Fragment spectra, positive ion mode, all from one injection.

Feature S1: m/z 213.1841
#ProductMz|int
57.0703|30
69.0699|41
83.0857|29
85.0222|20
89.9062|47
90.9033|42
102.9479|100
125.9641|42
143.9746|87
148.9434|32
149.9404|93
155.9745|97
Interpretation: Likely inorganic or metal-containing ion. Eluted at 818 s. Collision energy 40.

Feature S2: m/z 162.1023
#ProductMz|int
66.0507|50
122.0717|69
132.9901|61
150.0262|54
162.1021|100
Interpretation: Ion formula probably C9H12N3+. Eluted at 820 s. Collision energy 40.

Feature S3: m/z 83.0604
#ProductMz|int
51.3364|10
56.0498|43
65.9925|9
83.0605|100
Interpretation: Ion formula C4H7N2+; adduct and structure open. A better scan would help confirm this. Eluted at 820 s. Collision energy 40.
Possible structures for C4H6N2 [M+H]+ (probability): 19% Fomepizole, Cc1cn[nH]c1 | 4% 1-Methylimidazole, Cn1ccnc1 | 77% none of these
Annotated peaks: 83.0605 = C4H7N2+ (precursor) | 56.0498 = C3H6N+ (loss of HCN)

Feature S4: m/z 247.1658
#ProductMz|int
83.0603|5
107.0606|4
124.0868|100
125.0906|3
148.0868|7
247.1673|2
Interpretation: Ion formula probably C12H19N6+. Eluted at 822 s. Collision energy 40.
Annotated peaks: 247.1673 = C12H19N6+ (precursor) | 148.0868 = C8H10N3+ (loss of C4H9N3) | 124.0868 = C6H10N3+ | 107.0606 = C6H7N2+ | 83.0603 = C4H7N2+

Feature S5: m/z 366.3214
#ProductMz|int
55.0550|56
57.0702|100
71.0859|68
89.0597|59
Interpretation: Ion formula probably C19H44NO5+. Eluted at 824 s. Collision energy 40.
Possible structures for C19H40O5 [M+NH4]+ (probability): 42% 2-[2-[2-(2-undecoxyethoxy)ethoxy]ethoxy]ethanol, CCCCCCCCCCCOCCOCCOCCOCCO | 58% none of these
Annotated peaks: 71.0859 = C5H11+ | 57.0702 = C4H9+ | 55.0550 = C4H7+

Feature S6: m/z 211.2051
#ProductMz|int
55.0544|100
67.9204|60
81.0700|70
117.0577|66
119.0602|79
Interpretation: Ion formula probably C14H27O+. Some main peaks are unassigned, so the spectrum may be mixed. Eluted at 824 s. Collision energy 40.

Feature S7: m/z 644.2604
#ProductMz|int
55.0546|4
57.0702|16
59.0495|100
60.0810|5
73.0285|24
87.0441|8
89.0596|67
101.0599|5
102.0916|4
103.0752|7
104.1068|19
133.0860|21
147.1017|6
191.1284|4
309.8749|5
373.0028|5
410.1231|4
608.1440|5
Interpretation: No confident formula. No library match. Eluted at 826 s. Collision energy 40.

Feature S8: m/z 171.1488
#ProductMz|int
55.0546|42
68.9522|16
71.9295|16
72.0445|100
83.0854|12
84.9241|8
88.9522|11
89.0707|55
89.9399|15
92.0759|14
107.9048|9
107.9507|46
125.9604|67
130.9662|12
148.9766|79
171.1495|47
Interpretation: [M+H]+ of C9H18N2O; a weak lead is 3-Cyclohexyl-1,1-dimethylurea, CN(C)C(=O)NC1CCCCC1 or something close to it. Some main peaks are unassigned, so the spectrum may be mixed. Eluted at 827 s. Collision energy 40.

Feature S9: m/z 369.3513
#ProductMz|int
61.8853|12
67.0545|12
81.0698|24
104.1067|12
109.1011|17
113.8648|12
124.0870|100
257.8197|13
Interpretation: Ion formula probably C27H45+. A better scan would help confirm this. Some main peaks are unassigned, so the spectrum may be mixed. Eluted at 828 s. Collision energy 40.

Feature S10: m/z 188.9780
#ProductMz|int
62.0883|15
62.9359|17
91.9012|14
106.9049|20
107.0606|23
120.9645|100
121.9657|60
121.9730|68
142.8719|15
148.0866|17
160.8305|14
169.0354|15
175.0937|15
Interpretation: Likely inorganic or metal-containing ion. Eluted at 832 s. Collision energy 40.

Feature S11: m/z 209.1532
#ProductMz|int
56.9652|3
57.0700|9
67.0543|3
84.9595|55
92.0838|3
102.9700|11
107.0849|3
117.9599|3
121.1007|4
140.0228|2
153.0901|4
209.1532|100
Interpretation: Ion formula probably C13H21O2+. A better scan would help confirm this. Eluted at 833 s. Collision energy 40.

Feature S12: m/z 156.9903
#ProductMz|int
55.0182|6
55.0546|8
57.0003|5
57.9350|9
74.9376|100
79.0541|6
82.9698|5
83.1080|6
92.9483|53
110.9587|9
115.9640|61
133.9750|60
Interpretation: Likely inorganic or metal-containing ion. Eluted at 834 s. Collision energy 40.

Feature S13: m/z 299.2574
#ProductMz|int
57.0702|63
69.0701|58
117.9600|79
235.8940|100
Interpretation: Ion formula probably C18H35O3+. Some main peaks are unassigned, so the spectrum may be mixed. Eluted at 835 s. Collision energy 40.

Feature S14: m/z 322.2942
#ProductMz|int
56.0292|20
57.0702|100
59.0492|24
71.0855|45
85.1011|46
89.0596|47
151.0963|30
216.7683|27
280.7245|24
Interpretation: Likely formula C17H36O4 ([M+NH4]+, ion C17H40NO4+). Likely class: Organooxygen compounds. Eluted at 837 s. Collision energy 40.
Possible structures for C17H36O4 [M+NH4]+ (probability): 47% 2-[2-(2-undecoxyethoxy)ethoxy]ethanol, CCCCCCCCCCCOCCOCCOCCO | 53% none of these
Annotated peaks: 151.0963 = C6H15O4+ | 85.1011 = C6H13+ | 71.0855 = C5H11+ | 59.0492 = C3H7O+ | 57.0702 = C4H9+

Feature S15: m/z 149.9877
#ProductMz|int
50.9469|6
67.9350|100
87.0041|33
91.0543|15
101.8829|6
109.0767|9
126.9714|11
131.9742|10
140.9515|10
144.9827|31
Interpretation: Likely inorganic or metal-containing ion. Eluted at 838 s. Collision energy 40.

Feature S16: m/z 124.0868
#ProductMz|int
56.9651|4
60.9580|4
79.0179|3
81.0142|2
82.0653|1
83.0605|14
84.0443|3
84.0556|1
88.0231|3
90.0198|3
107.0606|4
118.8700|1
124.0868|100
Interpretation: Ion formula C6H10N3+; adduct and structure open. Eluted at 841 s. Collision energy 40.

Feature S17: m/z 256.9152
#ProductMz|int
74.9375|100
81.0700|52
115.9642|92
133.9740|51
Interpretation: Likely inorganic or metal-containing ion. Eluted at 843 s. Collision energy 40.

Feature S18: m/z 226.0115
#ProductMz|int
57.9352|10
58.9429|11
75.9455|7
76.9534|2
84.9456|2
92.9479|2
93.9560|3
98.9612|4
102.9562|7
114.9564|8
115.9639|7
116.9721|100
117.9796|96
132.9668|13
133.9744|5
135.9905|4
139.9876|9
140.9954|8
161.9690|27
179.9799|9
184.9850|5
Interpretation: Likely inorganic or metal-containing ion. Eluted at 844 s. Collision energy 40.

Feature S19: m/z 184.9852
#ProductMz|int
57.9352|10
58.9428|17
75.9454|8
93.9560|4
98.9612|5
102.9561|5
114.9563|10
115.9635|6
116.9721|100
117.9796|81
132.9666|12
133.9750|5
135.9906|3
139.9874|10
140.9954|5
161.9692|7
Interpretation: Likely inorganic or metal-containing ion. Eluted at 845 s. Collision energy 40.

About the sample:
Organism: Canis lupus familiaris
Acquired on: Thermo Q Exactive Orbitrap
Run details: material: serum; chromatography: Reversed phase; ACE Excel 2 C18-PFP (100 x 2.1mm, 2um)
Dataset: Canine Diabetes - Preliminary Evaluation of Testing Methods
